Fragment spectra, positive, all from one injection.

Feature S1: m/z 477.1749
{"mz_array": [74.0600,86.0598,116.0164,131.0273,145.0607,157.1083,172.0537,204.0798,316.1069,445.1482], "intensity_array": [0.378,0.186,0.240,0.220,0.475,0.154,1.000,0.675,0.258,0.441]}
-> Precursor loses CH4O to 445.1482. Small ions: 157.1083 C6H13N4O+, 145.0607 C5H9N2O3+, 86.0598 C4H8NO+, 74.0600 C3H8NO+. Retention 1.1 min.

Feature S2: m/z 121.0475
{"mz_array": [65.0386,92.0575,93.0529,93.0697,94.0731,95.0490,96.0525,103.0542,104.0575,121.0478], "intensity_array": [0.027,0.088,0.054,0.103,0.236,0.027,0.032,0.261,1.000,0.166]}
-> No confident match or formula. Retention 1.6 min.

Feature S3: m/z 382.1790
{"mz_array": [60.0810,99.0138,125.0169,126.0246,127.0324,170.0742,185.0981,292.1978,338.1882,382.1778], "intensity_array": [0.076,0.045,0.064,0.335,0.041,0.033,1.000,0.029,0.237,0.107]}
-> Reads as metal adduct ion. Confidence 0.53. Retention 2.8 min.

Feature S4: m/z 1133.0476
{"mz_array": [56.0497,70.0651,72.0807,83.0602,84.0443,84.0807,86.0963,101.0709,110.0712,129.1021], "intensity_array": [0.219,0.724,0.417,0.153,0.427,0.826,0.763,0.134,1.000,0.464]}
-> Small ions: 129.1021 C6H13N2O+, 110.0712 C5H8N3+, 101.0709 C4H9N2O+, 86.0963 C5H12N+, 84.0807 C5H10N+, 84.0443 C4H6NO+, 83.0602 C4H7N2+, 72.0807 C4H10N+, 70.0651 C4H8N+, 56.0497 C3H6N+. Often a marker: 110.0712 (histidine immonium), 86.0963 (leucine or isoleucine immonium), 84.0807 (lysine or pipecolate immonium); isomers are possible. Retention 4.5 min.

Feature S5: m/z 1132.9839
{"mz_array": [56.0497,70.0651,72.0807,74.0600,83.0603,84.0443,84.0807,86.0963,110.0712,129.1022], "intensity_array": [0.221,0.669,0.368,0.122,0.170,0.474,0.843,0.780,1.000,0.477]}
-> Small ions: 129.1022 C6H13N2O+, 110.0712 C5H8N3+, 86.0963 C5H12N+, 84.0807 C5H10N+, 84.0443 C4H6NO+, 83.0603 C4H7N2+, 74.0600 C3H8NO+, 72.0807 C4H10N+, 70.0651 C4H8N+, 56.0497 C3H6N+. Often a marker: 110.0712 (histidine immonium), 86.0963 (leucine or isoleucine immonium), 84.0807 (lysine or pipecolate immonium); isomers are possible. Retention 4.6 min.

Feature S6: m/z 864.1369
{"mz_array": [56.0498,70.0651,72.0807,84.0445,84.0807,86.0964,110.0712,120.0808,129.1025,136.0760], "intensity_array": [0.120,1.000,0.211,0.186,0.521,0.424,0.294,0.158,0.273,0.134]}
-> Small ions: 136.0760 C8H10NO+, 129.1025 C6H13N2O+, 120.0808 C8H10N+, 110.0712 C5H8N3+, 86.0964 C5H12N+, 84.0807 C5H10N+, 84.0445 C4H6NO+, 72.0807 C4H10N+, 70.0651 C4H8N+, 56.0498 C3H6N+. Often a marker: 120.0808 (phenylalanine immonium), 110.0712 (histidine immonium), 86.0964 (leucine or isoleucine immonium); isomers are possible. Retention 4.8 min.

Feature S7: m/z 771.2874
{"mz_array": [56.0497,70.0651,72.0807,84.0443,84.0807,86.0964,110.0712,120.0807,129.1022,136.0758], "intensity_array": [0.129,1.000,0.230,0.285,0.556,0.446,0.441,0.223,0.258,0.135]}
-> Small ions: 136.0758 C8H10NO+, 129.1022 C6H13N2O+, 120.0807 C8H10N+, 110.0712 C5H8N3+, 86.0964 C5H12N+, 84.0807 C5H10N+, 84.0443 C4H6NO+, 72.0807 C4H10N+, 70.0651 C4H8N+, 56.0497 C3H6N+. Often a marker: 120.0807 (phenylalanine immonium), 110.0712 (histidine immonium), 86.0964 (leucine or isoleucine immonium); isomers are possible. Retention 4.8 min.

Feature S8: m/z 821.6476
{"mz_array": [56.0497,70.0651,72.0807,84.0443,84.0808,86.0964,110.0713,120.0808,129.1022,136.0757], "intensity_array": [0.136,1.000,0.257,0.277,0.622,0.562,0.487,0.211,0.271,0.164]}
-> Small ions: 136.0757 C8H10NO+, 129.1022 C6H13N2O+, 120.0808 C8H10N+, 110.0713 C5H8N3+, 86.0964 C5H12N+, 84.0808 C5H10N+, 84.0443 C4H6NO+, 72.0807 C4H10N+, 70.0651 C4H8N+, 56.0497 C3H6N+. Often a marker: 136.0757 (tyrosine immonium), 120.0808 (phenylalanine immonium), 110.0713 (histidine immonium); isomers are possible. Retention 4.8 min.

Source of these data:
Source: Mus musculus
Instrument: Q Exactive
Sample: material: liver; extract: 70% methanol
Title: BAAT knockout mouse metabolome
MassIVE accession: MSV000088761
